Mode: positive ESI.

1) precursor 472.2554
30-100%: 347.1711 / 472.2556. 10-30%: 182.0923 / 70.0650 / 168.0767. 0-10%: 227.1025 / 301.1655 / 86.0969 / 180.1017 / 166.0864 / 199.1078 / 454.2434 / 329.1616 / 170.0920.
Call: Fragments with one fitting formula: 168.0767 C7H10N3O2+, 86.0969 C5H12N+, 70.0650 C4H8N+. Candidate ion formulas, none certain: C24H34N5O5+ (score 0.24, explains 86%). Retention 3.1 min.

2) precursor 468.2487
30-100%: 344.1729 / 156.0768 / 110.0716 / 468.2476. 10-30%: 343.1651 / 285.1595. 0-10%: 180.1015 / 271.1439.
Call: Candidate ion formulas, none certain: C26H34N3O5+ (score 0.72, explains 100%). The first would be C26H33N3O5 as [M+H]+. Under C26H34N3O5+: fragments: 343.1651 C19H23N2O4+, 285.1595 C17H21N2O2+, 156.0768 C6H10N3O2+, 110.0716 C5H8N3+. Retention 3.1 min.

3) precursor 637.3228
30-100%: 344.1729 [C19H24N2O4+•] / 343.1652 [C19H23N2O4+]. 10-30%: 637.3232 [C34H45N4O8+ (precursor)]. 0-10%: 469.2570 [C23H37N2O8+] / 271.1441 [C16H19N2O2+] / 512.2393 [C27H34N3O7+].
Call: C34H45N4O8+; most likely C17H22N2O4 as [2M+H]+. No structure assigned. This ion alone may not settle the call. Retention 3.2 min.

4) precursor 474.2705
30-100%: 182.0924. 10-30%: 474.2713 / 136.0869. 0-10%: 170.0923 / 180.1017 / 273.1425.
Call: Fragments with one fitting formula: 170.0923 C7H12N3O2+, 136.0869 C7H10N3+. Candidate ion formulas, none certain: C24H36N5O5+ (score 0.16, explains 100%). Retention 3.2 min.

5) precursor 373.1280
30-100%: 355.1173 [C20H19O6+] / 313.1067 [C18H17O5+]. 10-30%: 281.0806 [C17H13O4+] / 271.0961 [C16H15O4+]. 0-10%: 298.0830 / 253.0859.
Call: C20H21O7+; most likely C20H20O7 as [M+H]+. No structure assigned. Retention 3.2 min.

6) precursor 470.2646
30-100%: 345.1807 [C19H25N2O4+] / 470.2649 [C26H36N3O5+ (precursor)]. 10-30%: 166.0862 [C9H12NO2+] / 83.0861 [C6H11+] / 126.0914 [C7H12NO+]. 0-10%: 180.1019 [C10H14NO2+] / 55.0550 [C4H7+] / 285.1596 [C17H21N2O2+] / 178.0862 [C10H12NO2+] / 345.1462 [C18H21N2O5+] / 344.1725 / 303.1700.
Call: Best ion formula, uncertain: C26H36N3O5+. May be an in-source fragment. Retention 3.2 min.

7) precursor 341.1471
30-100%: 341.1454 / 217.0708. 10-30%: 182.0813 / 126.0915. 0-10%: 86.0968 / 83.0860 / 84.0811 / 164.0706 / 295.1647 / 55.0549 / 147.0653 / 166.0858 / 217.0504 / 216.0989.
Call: Fragments with one fitting formula: 126.0915 C7H12NO+, 86.0968 C5H12N+, 84.0811 C5H10N+, 83.0860 C6H11+, 55.0549 C4H7+. Retention 3.2 min.

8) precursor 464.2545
30-100%: 339.1705 [C20H23N2O3+] / 464.2547 [C27H34N3O4+ (precursor)]. 10-30%: 126.0919 [C7H12NO+] / 83.0862 [C6H11+] / 180.1019 [C10H14NO2+] / 160.0754 [C10H10NO+] / 86.0970 [C5H12N+] / 172.0754 [C11H10NO+] / 321.1598 [C20H21N2O2+] / 55.0551 [C4H7+] / 84.0813 [C5H10N+] / 168.1018 [C9H14NO2+] / 120.0810 [C8H10N+]. 0-10%: 339.1312.
Call: Best ion formula, uncertain: C27H34N3O4+. Retention 3.3 min.

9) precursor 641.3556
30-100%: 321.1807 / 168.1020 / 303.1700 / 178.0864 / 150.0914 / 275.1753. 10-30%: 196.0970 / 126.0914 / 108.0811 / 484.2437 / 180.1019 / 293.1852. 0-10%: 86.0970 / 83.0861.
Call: Possibly a dimer of the ion at 321.1807. Fragments with one fitting formula: 150.0914 C9H12NO+, 126.0914 C7H12NO+, 108.0811 C7H10N+, 86.0970 C5H12N+, 83.0861 C6H11+. Retention 3.3 min.

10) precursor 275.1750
30-100%: 150.0914 [C9H12NO+]. 10-30%: 275.1749 [C16H23N2O2+ (precursor)] / 126.0915 [C7H12NO+]. 0-10%: 108.0811 [C7H10N+] / 83.0862 [C6H11+] / 233.1653 [C14H21N2O+] / 55.0551 [C4H7+].
Call: C16H23N2O2+; most likely C16H22N2O2 as [M+H]+. No structure assigned. Retention 3.3 min.

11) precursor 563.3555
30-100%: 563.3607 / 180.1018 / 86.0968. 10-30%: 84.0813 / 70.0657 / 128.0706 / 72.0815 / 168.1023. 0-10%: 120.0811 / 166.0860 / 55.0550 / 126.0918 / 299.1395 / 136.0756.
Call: Fragments with one fitting formula: 128.0706 C6H10NO2+, 126.0918 C7H12NO+, 120.0811 C8H10N+, 86.0968 C5H12N+, 84.0813 C5H10N+, 72.0815 C4H10N+, 70.0657 C4H8N+, 55.0550 C4H7+. Often a marker: 120.0811 (phenylalanine immonium), 86.0968 (leucine or isoleucine immonium), 84.0813 (lysine or pipecolate immonium); isomers are possible. Retention 3.3 min.

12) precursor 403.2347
30-100%: 168.1019 [C9H14NO2+] / 293.1860 [C16H25N2O3+]. 10-30%: 180.1018 [C10H14NO2+] / 111.0557 [C5H7N2O+] / 108.0810 [C7H10N+] / 150.0910 [C9H12NO+] / 126.0915 [C7H12NO+]. 0-10%: 403.2319 [C21H31N4O4+ (precursor)] / 275.1748 [C16H23N2O2+] / 83.0864 [C6H11+] / 86.0973 [C5H12N+] / 55.0551 / 84.0816.
Call: Best ion formula, uncertain: C21H31N4O4+. Retention 3.3 min.

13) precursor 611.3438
30-100%: 344.1731 [C19H24N2O4+•] / 468.2491 [C26H34N3O5+] / 593.3332 [C33H45N4O6+] / 301.1544 [C17H21N2O3+] / 343.1651 [C19H23N2O4+]. 10-30%: 180.1018 [C10H14NO2+] / 329.1496 [C18H21N2O4+] / 140.0681 / 83.0862 [C6H11+]. 0-10%: 231.1131 [C13H15N2O2+] / 126.0915 [C7H12NO+] / 303.1704 [C17H23N2O3+] / 289.1548 [C16H21N2O3+] / 285.1588.
Call: Best ion formula, uncertain: C33H47N4O7+. Retention 3.3 min.

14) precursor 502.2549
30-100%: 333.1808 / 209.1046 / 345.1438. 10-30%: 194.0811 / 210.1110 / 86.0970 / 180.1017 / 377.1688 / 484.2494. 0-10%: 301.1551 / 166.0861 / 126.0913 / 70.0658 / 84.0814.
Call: Candidate ion formulas, none certain: C26H36N3O7+ (score 0.61, explains 89%). The first would be C26H35N3O7 as [M+H]+. Under C26H36N3O7+: fragment formulas: 345.1438 C18H21N2O5+, 333.1808 C18H25N2O4+, 301.1551 C17H21N2O3+, 194.0811 C10H12NO3+, 180.1017 C10H14NO2+, 166.0861 C9H12NO2+, 126.0913 C7H12NO+, 86.0970 C5H12N+, 84.0814 C5H10N+, 70.0658 C4H8N+. Retention 3.3 min.

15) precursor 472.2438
30-100%: 180.1018 [C10H14NO2+]. 10-30%: 303.1700 [C17H23N2O3+] / 347.1598 [C18H23N2O5+]. 0-10%: 124.0758 [C7H10NO+] / 168.0655 [C8H10NO3+] / 472.2436 [C25H34N3O6+ (precursor)].
Call: Best ion formula, uncertain: C25H34N3O6+. A better scan would help confirm this. Retention 3.3 min.

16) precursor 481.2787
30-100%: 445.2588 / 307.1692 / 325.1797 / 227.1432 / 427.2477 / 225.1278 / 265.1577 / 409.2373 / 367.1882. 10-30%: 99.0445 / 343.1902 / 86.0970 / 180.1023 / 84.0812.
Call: Neutral losses: 2 H2O to 445.2588, 3 H2O to 427.2477. Fragments with one fitting formula: 99.0445 C5H7O2+, 86.0970 C5H12N+, 84.0812 C5H10N+. Often a marker: 86.0970 (leucine or isoleucine immonium), 84.0812 (lysine or pipecolate immonium); isomers are possible. Retention 3.3 min.

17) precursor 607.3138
30-100%: 180.1019 [C10H14NO2+] / 303.1703 [C17H23N2O3+]. 10-30%: 301.1549 [C17H21N2O3+] / 166.0863 [C9H12NO2+]. 0-10%: 124.0758 [C7H10NO+] / 482.2274 [C26H32N3O6+] / 86.0968 [C5H12N+] / 70.0658 [C4H8N+] / 257.1663 [C16H21N2O+] / 148.0753 [C9H10NO+] / 315.1335 [C17H19N2O4+] / 83.0862 / 287.1385 / 129.1014.
Call: Best ion formula, uncertain: C33H43N4O7+. Retention 3.5 min.

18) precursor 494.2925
30-100%: 414.3367 [C27H44NO2+] / 396.3261 [C27H42NO+]. 10-30%: 494.2930 [C27H44NO5S+ (precursor)]. 0-10%: 202.0844 / 180.1016 [C10H14NO2+] / 126.0917 [C7H12NO+] / 86.0968.
Call: Best ion formula, uncertain: C27H44NO5S+. Retention 3.5 min.

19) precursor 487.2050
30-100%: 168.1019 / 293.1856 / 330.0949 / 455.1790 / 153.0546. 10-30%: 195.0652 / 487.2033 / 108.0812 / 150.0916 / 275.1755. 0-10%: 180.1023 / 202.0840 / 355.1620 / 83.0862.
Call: Neutral losses: CH4O to 455.1790. Fragments with one fitting formula: 150.0916 C9H12NO+, 108.0812 C7H10N+, 83.0862 C6H11+. Candidate ion formulas, none certain: C23H32N2NaO8+ (score 0.14, explains 100%). Retention 3.5 min.

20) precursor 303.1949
30-100%: 180.1019 / 257.1899 [C18H25O+] / 285.1848 [C19H25O2+] / 239.1793 [C18H23+] / 303.1960 [C19H27O3+ (precursor)]. 10-30%: 199.1482 [C15H19+] / 124.0759 / 117.0702 [C9H9+] / 227.1432 [C16H19O+] / 159.1168 [C12H15+] / 143.0854 [C11H11+] / 81.0705 [C6H9+]. 0-10%: 245.1532 [C16H21O2+] / 197.1321 [C15H17+].
Call: Ion formula C19H27O3+; adduct and structure open. Retention 3.5 min.

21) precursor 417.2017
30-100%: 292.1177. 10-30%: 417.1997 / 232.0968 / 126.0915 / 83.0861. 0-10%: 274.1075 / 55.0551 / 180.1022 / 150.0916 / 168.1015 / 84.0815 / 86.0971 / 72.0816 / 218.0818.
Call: Candidate ion formulas, none certain: C22H29N2O6+ (score 0.66, explains 92%). The first would be C22H28N2O6 as [M+H]+. Under C22H29N2O6+: assigned ions: 292.1177 C15H18NO5+, 274.1075 C15H16NO4+, 232.0968 C13H14NO3+, 180.1022 C10H14NO2+, 168.1015 C9H14NO2+, 150.0916 C9H12NO+, 126.0915 C7H12NO+, 86.0971 C5H12N+, 84.0815 C5H10N+, 83.0861 C6H11+, 55.0551 C4H7+. Retention 3.5 min.

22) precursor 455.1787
30-100%: 455.1781 [C22H28N2NaO7+ (precursor)]. 10-30%: 168.1021 [C9H14NO2+] / 327.1681 [C17H24N2NaO3+]. 0-10%: 126.0914 [C7H12NO+] / 83.0861 [C6H11+] / 180.1011 / 84.0813 [C5H10N+] / 55.0549 [C4H7+] / 355.1634 [C18H24N2NaO4+] / 202.0839 [C10H13NNaO2+] / 311.1359 [C16H20N2NaO3+] / 86.0969 [C5H12N+] / 315.1694 [C16H24N2NaO3+] / 325.1519 [C17H22N2NaO3+].
Call: C22H28N2NaO7+; most likely C22H28N2O7 as [M+Na]+. No structure assigned. A better scan would help confirm this. Retention 3.5 min.

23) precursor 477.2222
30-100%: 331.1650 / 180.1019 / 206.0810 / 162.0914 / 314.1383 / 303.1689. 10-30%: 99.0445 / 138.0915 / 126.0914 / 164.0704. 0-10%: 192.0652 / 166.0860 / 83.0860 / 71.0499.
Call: Neutral losses: C6H10O4 to 331.1650. Fragments with one fitting formula: 138.0915 C8H12NO+, 126.0914 C7H12NO+, 99.0445 C5H7O2+, 83.0860 C6H11+, 71.0499 C4H7O+. Candidate ion formulas, none certain: C24H33N2O8+ (score 0.34, explains 97%). Retention 3.5 min.

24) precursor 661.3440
30-100%: 236.0916 [C12H14NO4+] / 280.0812 [C13H14NO6+] / 333.1443 [C17H21N2O5+] / 72.0814 [C4H10N+] / 518.2514 [C26H36N3O8+] / 126.0913 [C7H12NO+] / 212.0919 [C10H14NO4+]. 10-30%: 431.1808 [C22H27N2O7+] / 180.1021 [C10H14NO2+] / 536.2604 [C26H38N3O9+] / 195.1496 [C11H19N2O+] / 458.2281 [C24H32N3O6+] / 295.1658 [C15H23N2O4+] / 164.0707 [C9H10NO2+].
Call: Best ion formula, uncertain: C33H49N4O10+. This ion alone may not settle the call. Retention 3.6 min.

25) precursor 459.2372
30-100%: 99.0445 [C5H7O2+] / 334.1281 / 71.0499 [C4H7O+]. 10-30%: 316.1182 / 126.0916 / 205.1212 / 109.0652 [C7H9O+] / 145.1011 [C11H13+] / 83.0860 [C6H11+] / 207.1172 [C16H15+] / 187.1112 [C13H15O+] / 169.1014 [C13H13+] / 459.2361 [C26H35O7+ (precursor)] / 180.1022.
Call: Best ion formula, uncertain: C26H35O7+. This ion alone may not settle the call. Retention 3.6 min.

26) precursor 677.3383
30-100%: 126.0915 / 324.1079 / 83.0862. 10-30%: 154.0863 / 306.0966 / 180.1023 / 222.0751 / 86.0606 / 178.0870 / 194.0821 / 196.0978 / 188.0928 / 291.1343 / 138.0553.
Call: Fragments with one fitting formula: 154.0863 C8H12NO2+, 138.0553 C7H8NO2+, 126.0915 C7H12NO+, 86.0606 C4H8NO+, 83.0862 C6H11+. Retention 3.6 min.

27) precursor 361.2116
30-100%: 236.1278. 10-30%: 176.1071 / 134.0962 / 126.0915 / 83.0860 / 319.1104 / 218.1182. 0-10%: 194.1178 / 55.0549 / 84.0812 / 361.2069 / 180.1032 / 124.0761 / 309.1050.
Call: Candidate ion formulas, none certain: C20H29N2O4+ (score 0.85, explains 80%). The first would be C20H28N2O4 as [M+H]+. Under C20H29N2O4+: main product ions: 236.1278 C13H18NO3+, 218.1182 C13H16NO2+, 194.1178 C11H16NO2+, 176.1071 C11H14NO+, 134.0962 C9H12N+, 126.0915 C7H12NO+, 84.0812 C5H10N+, 83.0860 C6H11+, 55.0549 C4H7+. Retention 3.6 min.

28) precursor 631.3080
30-100%: 329.1469 / 202.0838 [C10H13NNaO2+]. 10-30%: 325.1527 / 204.0630 [C9H11NNaO3+] / 132.0420 [C6H7NNaO+] / 205.0710 [C8H13O6+]. 0-10%: 180.1021 [C10H14NO2+] / 206.0791 [C9H13NNaO3+] / 86.0971 [C5H12N+] / 631.3055 [C33H44N4NaO7+ (precursor)] / 191.0554 [C7H11O6+] / 146.0577 / 147.0658.
Call: Best ion formula, uncertain: C33H44N4NaO7+. Retention 3.6 min.
Chance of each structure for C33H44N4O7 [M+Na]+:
- CCC1=C(C)C(Cc2[nH]c(Cc3[nH]c(CC4NC(=O)C(C)=C4CCO)c(C)c3CCC(=O)O)c(CCC(=O)O)c2C)NC1=O 25%
- other 75%

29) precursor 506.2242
30-100%: 506.2267 [C26H33N3NaO6+ (precursor)] / 313.1524 [C16H22N2NaO3+] / 202.0836 [C10H13NNaO2+]. 10-30%: 180.1015 [C10H14NO2+] / 216.0634 [C10H11NNaO3+] / 337.1501 [C15H24NNaO6+•] / 126.0914 [C7H12NO+] / 291.1709 [C16H23N2O3+] / 166.0863 [C9H12NO2+] / 182.1179 [C10H16NO2+] / 83.0860 [C6H11+] / 168.1015 [C9H14NO2+] / 86.0970 [C5H12N+] / 150.0914 [C9H12NO+].
Call: C26H33N3NaO6+; most likely C26H33N3O6 as [M+Na]+. No structure assigned. A better scan would help confirm this. Retention 3.7 min.

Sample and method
Organism: Homo sapiens
Acquired on: Q Exactive
Study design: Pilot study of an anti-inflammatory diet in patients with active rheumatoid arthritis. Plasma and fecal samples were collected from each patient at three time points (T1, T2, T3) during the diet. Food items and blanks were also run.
This injection: method: C18 reverse phase, ESI positive, Q Exactive; time: visit T1; extract: methanol-water (1:1); clinical group: rheumatoid arthritis; material: feces; treatment: anti-inflammatory diet
Dataset: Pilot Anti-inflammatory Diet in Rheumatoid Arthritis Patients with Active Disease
Tags: rheumatoid arthritis, diet
